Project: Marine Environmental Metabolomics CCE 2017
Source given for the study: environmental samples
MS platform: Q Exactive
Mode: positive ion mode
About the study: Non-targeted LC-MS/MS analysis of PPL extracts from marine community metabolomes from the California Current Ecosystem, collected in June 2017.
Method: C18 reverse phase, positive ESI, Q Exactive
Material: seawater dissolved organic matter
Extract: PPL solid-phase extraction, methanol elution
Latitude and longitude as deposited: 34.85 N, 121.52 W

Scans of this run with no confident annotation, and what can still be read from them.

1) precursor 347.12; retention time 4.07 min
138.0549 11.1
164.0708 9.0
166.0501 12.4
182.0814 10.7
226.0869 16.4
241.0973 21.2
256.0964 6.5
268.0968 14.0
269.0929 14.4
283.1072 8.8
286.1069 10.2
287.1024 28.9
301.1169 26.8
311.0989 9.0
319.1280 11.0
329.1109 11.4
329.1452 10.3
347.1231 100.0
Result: Likely calcium adduct ion: CaC17H24N2OCl+.

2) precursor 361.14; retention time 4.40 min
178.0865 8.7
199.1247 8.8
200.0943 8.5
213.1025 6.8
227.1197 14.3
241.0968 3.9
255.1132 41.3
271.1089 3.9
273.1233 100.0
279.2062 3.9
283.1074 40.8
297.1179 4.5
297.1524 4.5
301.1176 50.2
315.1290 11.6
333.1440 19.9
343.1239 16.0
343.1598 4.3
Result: No annotation.

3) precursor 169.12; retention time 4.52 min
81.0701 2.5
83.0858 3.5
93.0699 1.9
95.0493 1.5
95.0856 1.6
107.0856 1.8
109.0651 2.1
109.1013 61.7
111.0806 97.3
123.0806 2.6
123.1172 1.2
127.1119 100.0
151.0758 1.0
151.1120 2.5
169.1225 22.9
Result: By mass alone: 127.1119 C8H15O+, 111.0806 C7H11O+.
